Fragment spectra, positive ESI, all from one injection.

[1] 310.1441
252.1105 5
249.0914 5 C17H13O2+ (loss of C2H7NO)
220.0844 5
217.0653 31 C16H9O+ (loss of C3H11NO2)
192.0892 4
138.0630 7
137.0597 10 C8H9O2+
121.0647 3
98.0600 3
58.0650 100 C3H8N+
C19H20NO3+; most likely C19H19NO3 as [M+H]+. No structure assigned. Elutes at 4.7 min.
Possible structures (probability): CC(=O)C1(O)C=CC2C3Cc4ccc(O)c5c4C2(CCN3C)C1O5 as [M+H-H2O]+ (5%) | C[N+]1(C)CCc2cc3c(c4c2C1C(O)c1ccccc1-4)OCO3 as [M]+ (4%) | 6-Monoacetylmorphine, CC(=O)OC1C=CC2C3Cc4ccc(O)c5c4C2(CCN3C)C1O5 as [M+H-H2O]+ (4%) | other (87%)

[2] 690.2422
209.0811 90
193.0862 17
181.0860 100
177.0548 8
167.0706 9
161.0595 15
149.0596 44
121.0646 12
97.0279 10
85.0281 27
By mass alone: 167.0706 C9H11O3+, 121.0646 C8H9O+, 97.0279 C5H5O2+, 85.0281 C4H5O2+. No formula scored well. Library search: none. Elutes at 4.7 min.

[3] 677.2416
677.2415 35 C31H42NaO15+ (precursor)
561.1871 7
319.1007 100 C11H20NaO9+
317.0847 11 C11H18NaO9+
301.0899 37 C11H18NaO8+
291.1976 7
273.0959 10 C12H17O7+
202.0604 10 C10H11NaO3+•
177.0547 18 C10H9O3+
157.0470 9 C5H10NaO4+
C31H42NaO15+; most likely C31H42O15 as [M+Na]+. No structure assigned. Elutes at 4.7 min.

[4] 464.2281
383.1502 41
351.1239 12
330.1101 28 C18H18O6+•
279.1016 12
229.0860 13 C14H13O3+
217.0860 21 C13H13O3+
167.0706 41 C9H11O3+
163.0753 21 C10H11O2+
131.0490 100 C9H7O+
103.0541 13 C8H7+
C24H34NO8+; most likely C24H30O8 as [M+NH4]+. No structure assigned. Elutes at 4.8 min.

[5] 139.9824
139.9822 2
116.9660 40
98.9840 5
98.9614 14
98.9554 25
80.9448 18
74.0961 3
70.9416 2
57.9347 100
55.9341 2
Likely inorganic or metal-containing ion. Elutes at 4.8 min.

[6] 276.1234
208.8830 13
205.0496 100 C11H9O4+ (loss of C4H9N)
190.8716 4
190.0259 43 C10H6O4+•
180.8884 9
175.0389 12 C10H7O3+
162.0306 6
147.0439 7 C9H7O2+
98.0598 30 C5H8NO+
70.0649 12 C4H8N+
[M+H]+ of C15H17NO4; a weak lead is COc1cc2c(cc1C=CC(=O)N1CCCC1)OCO2 or something close to it. Elutes at 4.9 min.
Possible structures for C15H17NO4 [M+H]+ (probability): COc1cc2c(cc1C=CC(=O)N1CCCC1)OCO2 (20%) | COc1cc(C=CC(=O)N2CCCC2)cc2c1OCO2 (5%) | other (75%)

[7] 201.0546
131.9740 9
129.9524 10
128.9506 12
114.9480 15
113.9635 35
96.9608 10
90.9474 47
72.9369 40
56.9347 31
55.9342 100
Likely inorganic or metal-containing ion. Elutes at 4.9 min.

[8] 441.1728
289.0555 100 C11H13O9+
287.0400 91 C11H11O9+
245.0652 16 C10H13O7+
243.0495 20 C10H11O7+
232.0726 85 C13H12O4+•
227.0534 6 C8H12NaO6+
203.0536 8
201.0385 8 C8H9O6+
193.1209 11
160.9649 6
C19H30NaO10+; most likely C19H30O10 as [M+Na]+. No structure assigned. A better scan would help confirm this. Elutes at 5.0 min.

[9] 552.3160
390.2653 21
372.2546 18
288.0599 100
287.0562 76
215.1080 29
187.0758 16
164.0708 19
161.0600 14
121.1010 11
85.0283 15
By mass alone: 121.1010 C9H13+, 85.0283 C4H5O2+. No formula scored well. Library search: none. Elutes at 5.0 min.

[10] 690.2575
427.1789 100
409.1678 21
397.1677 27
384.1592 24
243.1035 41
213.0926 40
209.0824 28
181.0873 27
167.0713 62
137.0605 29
No formula scored well. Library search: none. Elutes at 5.0 min.

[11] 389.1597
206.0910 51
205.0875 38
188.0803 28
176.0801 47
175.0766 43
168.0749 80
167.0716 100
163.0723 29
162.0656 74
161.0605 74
Tentative composition C21H25O7+. Another ion of the same compound would help confirm this. Elutes at 5.0 min.

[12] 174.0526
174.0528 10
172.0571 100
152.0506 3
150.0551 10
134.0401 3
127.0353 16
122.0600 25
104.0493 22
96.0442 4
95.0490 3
By mass alone: 122.0600 C7H8NO+, 104.0493 C7H6N+. No formula scored well. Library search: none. Elutes at 5.0 min.

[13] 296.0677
192.0633 3
174.0527 94 C8H7F3N+
172.0570 39
150.0550 4
105.9955 3
105.0115 40 C2H5N2OS+
87.9849 7 C2H2NOS+
62.9897 3
62.0057 100 CH4NS+
61.0395 5
Tentative composition C10H13F3N3O2S+. Elutes at 5.0 min.

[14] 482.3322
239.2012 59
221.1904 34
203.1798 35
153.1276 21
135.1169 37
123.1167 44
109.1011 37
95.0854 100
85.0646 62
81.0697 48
Tentative formulas, best first: C23H48NO9+ (score 0.68, explains 100%). The first would be C23H44O9 as [M+NH4]+. If C23H48NO9+: main product ions: 239.2012 C15H27O2+, 221.1904 C15H25O+, 203.1798 C15H23+, 153.1276 C10H17O+, 135.1169 C10H15+, 123.1167 C9H15+, 109.1011 C8H13+, 95.0854 C7H11+, 85.0646 C5H9O+, 81.0697 C6H9+. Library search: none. Elutes at 5.0 min.

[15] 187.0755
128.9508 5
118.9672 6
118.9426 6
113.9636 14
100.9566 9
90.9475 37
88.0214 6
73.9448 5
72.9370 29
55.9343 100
Likely inorganic or metal-containing ion. Elutes at 5.1 min.

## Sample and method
Organism or sample type: Piper
Instrument: Orbitrap ID-X
Preparation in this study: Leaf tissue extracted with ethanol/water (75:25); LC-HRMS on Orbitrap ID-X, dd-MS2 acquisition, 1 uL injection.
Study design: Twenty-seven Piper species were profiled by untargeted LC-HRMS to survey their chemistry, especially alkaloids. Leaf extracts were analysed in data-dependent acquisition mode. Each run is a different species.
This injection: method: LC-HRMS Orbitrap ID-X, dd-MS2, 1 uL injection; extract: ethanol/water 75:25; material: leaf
Title: Piper Plants LC-HRMS Screening
Tags: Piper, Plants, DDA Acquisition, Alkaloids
